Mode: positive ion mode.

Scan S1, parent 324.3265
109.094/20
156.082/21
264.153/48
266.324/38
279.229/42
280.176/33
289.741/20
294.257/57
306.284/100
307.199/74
Not annotated. RT = 35.1 min

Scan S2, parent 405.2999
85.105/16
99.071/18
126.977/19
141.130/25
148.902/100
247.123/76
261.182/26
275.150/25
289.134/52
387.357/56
Tentative composition C25H41O4+. This scan alone may not settle the call. Much of the strong signal is not assigned to this ion. RT = 35.3 min

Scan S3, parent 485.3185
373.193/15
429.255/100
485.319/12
Tentative composition C30H46O3P+. Likely class: Benzene and substituted derivatives. (p = 0.60). RT = 35.4 min.
Peak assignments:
m/z 485.319 C30H46O3P+ precursor
m/z 429.255 C26H38O3P+ (C4H8 lost)
m/z 373.193 C22H30O3P+

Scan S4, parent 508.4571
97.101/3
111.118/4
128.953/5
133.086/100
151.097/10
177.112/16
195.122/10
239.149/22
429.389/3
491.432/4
Tentatively 2-[2-[2-[2-(2-octadecoxyethoxy)ethoxy]ethoxy]ethoxy]ethanol, CCCCCCCCCCCCCCCCCCOCCOCCOCCOCCOCCO or a related isomer (C28H58O6, [M+NH4]+). Likely class: Organooxygen compounds. (p = 0.52). RT = 35.5 min.
Peak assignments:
m/z 491.432 C28H59O6+ (NH3 lost)
m/z 239.149 C10H23O6+
m/z 195.122 C8H19O5+
m/z 151.097 C6H15O4+
Possible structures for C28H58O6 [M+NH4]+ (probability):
2-[2-[2-[2-(2-octadecoxyethoxy)ethoxy]ethoxy]ethoxy]ethanol, CCCCCCCCCCCCCCCCCCOCCOCCOCCOCCOCCO: 0.37
CCCCCCCCCCCCCCCCCCC(O)COCCOCCOCCOCCO: 0.03
something else: 0.60

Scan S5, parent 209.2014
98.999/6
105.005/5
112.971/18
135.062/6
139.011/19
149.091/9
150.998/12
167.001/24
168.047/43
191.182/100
Tentative composition C13H25N2+. This scan alone may not settle the call. Much of the strong signal is not assigned to this ion. RT = 35.6 min

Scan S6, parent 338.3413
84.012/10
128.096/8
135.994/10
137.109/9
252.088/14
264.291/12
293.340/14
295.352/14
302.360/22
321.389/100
Composition C22H44NO+; not identified further. This scan alone may not settle the call. Much of the strong signal is not assigned to this ion. RT = 35.6 min

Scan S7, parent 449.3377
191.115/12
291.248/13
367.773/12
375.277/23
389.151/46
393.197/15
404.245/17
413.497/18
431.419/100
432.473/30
Tentative composition C26H45N2O4+. This scan alone may not settle the call. Much of the strong signal is not assigned to this ion. RT = 35.7 min

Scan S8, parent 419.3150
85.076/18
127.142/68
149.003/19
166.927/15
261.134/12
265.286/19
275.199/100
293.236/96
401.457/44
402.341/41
Tentative composition C26H43O4+. Much of the strong signal is not assigned to this ion. RT = 35.7 min

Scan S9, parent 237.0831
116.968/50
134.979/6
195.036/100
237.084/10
Probably not a sample metabolite as such: calcium adduct ion, CaC8H21O3S+. (p = 0.93). RT = 35.7 min

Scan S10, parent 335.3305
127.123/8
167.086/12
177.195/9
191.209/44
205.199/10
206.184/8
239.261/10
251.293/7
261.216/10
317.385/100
Composition C23H43O+; not identified further. This scan alone may not settle the call. Much of the strong signal is not assigned to this ion. RT = 35.8 min

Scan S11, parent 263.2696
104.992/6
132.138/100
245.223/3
Tentative composition C14H35N2O2+. (p = 0.74). RT = 35.9 min.
Peak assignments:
m/z 132.138 C7H18NO+

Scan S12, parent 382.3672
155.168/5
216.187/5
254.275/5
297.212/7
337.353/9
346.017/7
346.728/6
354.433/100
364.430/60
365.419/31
Composition C24H48NO2+; not identified further. This scan alone may not settle the call. Much of the strong signal is not assigned to this ion. RT = 35.9 min

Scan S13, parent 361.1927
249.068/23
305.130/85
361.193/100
Tentative composition C21H30O3P+. Likely class: Benzene and substituted derivatives. (p = 0.63). RT = 36.0 min.
Peak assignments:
m/z 361.193 C21H30O3P+ precursor
m/z 305.130 C17H22O3P+ (C4H8 lost)
m/z 249.068 C13H14O3P+
Possible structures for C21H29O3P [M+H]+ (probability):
CC(C)(C)c1ccc(OP(C)(=O)Oc2ccc(C(C)(C)C)cc2)cc1: 0.12
CC(C)(C)c1ccccc1OP(C)(=O)Oc1ccccc1C(C)(C)C (in silico): 0.03
something else: 0.85

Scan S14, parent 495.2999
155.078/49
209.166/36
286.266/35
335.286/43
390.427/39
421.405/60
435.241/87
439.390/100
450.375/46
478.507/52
Tentative composition C29H45NaO3P+. This ion alone may not settle the call. RT = 36.2 min

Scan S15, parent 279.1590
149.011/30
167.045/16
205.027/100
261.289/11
Composition C16H23O4+; not identified further. This scan alone may not settle the call. Much of the strong signal is not assigned to this ion. RT = 36.3 min

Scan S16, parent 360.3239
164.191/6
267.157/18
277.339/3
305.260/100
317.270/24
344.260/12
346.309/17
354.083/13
Composition C22H43NNaO+; not identified further. This ion alone may not settle the call. Much of the strong signal is not assigned to this ion. RT = 36.5 min

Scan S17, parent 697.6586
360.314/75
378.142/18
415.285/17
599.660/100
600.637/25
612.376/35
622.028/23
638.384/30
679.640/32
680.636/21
Composition C44H86N2NaO2+; not identified further. This ion alone may not settle the call. RT = 36.7 min

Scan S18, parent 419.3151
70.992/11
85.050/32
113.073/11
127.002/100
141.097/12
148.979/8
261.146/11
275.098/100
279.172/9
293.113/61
Composition C26H43O4+; not identified further. This scan alone may not settle the call. Much of the strong signal is not assigned to this ion. RT = 36.8 min

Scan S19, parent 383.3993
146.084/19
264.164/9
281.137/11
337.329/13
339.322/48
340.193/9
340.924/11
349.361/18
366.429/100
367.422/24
Composition C24H51N2O+; not identified further. This scan alone may not settle the call. Much of the strong signal is not assigned to this ion. RT = 36.8 min

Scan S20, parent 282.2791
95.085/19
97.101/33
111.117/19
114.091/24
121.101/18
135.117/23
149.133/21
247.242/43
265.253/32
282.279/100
Tentatively the lipid FA 18:1 amide (C18H35NO, [M+H]+). (p = 0.53). RT = 36.8 min.
Peak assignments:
m/z 282.279 C18H36NO+ precursor
m/z 265.253 C18H33O+ (NH3 lost)
m/z 247.242 C18H31+ (H2O + NH3 lost)
m/z 149.133 C11H17+
m/z 135.117 C10H15+
m/z 121.101 C9H13+
m/z 114.091 C6H12NO+
m/z 111.117 C8H15+
m/z 97.101 C7H13+
m/z 95.085 C7H11+

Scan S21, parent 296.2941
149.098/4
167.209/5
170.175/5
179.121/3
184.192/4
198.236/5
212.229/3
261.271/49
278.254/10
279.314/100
Composition C19H38NO+; not identified further. This scan alone may not settle the call. Much of the strong signal is not assigned to this ion. RT = 36.9 min

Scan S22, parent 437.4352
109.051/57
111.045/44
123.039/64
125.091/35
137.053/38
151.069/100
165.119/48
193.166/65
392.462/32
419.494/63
Composition C29H57O2+; not identified further. This scan alone may not settle the call. Much of the strong signal is not assigned to this ion. RT = 37.2 min

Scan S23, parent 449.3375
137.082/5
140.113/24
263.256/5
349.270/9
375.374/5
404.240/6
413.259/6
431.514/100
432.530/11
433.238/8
Tentative composition C26H45N2O4+. This scan alone may not settle the call. Much of the strong signal is not assigned to this ion. RT = 37.2 min

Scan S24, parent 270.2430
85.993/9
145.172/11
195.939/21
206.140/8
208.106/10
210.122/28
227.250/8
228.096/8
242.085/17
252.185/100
Tentative composition C16H32NO2+. This scan alone may not settle the call. Much of the strong signal is not assigned to this ion. RT = 37.2 min

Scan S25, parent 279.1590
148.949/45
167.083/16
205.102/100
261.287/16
Composition C16H23O4+; not identified further. This scan alone may not settle the call. RT = 37.3 min

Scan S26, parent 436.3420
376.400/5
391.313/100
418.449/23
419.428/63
Tentative composition C26H46NO4+. Much of the strong signal is not assigned to this ion. RT = 37.4 min

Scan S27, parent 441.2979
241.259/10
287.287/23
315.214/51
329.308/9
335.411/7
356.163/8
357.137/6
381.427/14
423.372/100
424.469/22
Tentative composition C26H42NaO4+. This ion alone may not settle the call. Much of the strong signal is not assigned to this ion. RT = 37.5 min

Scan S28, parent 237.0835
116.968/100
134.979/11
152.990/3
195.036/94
Probably not a sample metabolite as such: calcium adduct ion, CaC8H21O3S+. (p = 0.93). RT = 37.8 min

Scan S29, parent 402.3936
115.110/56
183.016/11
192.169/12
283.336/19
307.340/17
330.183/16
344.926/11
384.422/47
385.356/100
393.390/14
Tentative composition C24H52NO3+. Much of the strong signal is not assigned to this ion. RT = 38.0 min

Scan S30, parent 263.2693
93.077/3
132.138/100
Tentative composition C14H35N2O2+. (p = 0.62). RT = 38.0 min.
Peak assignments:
m/z 132.138 C7H18NO+

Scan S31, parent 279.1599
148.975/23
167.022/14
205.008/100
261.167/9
Composition C16H23O4+; not identified further. This scan alone may not settle the call. Much of the strong signal is not assigned to this ion. RT = 38.4 min

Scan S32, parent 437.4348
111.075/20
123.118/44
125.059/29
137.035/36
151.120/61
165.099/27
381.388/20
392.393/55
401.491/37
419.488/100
Composition C29H57O2+; not identified further. This scan alone may not settle the call. Much of the strong signal is not assigned to this ion. RT = 38.7 min

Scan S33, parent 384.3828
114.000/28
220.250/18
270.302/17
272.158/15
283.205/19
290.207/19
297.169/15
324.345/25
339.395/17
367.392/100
Tentative composition C24H50NO2+. Much of the strong signal is not assigned to this ion. RT = 38.7 min

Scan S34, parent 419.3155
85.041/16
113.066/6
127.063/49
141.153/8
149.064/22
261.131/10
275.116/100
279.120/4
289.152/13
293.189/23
Composition C26H43O4+; not identified further. This scan alone may not settle the call. Much of the strong signal is not assigned to this ion. RT = 38.8 min

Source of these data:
Sample origin: Homo sapiens
MS platform: LTQ Orbitrap Velos
Preparation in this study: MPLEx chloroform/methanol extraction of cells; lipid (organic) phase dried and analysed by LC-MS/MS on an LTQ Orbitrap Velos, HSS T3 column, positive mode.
Treatment: icMERS-CoV infection
Method: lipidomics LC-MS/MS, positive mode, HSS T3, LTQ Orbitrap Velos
Time: 12 h
Material: primary lung fibroblasts
Project: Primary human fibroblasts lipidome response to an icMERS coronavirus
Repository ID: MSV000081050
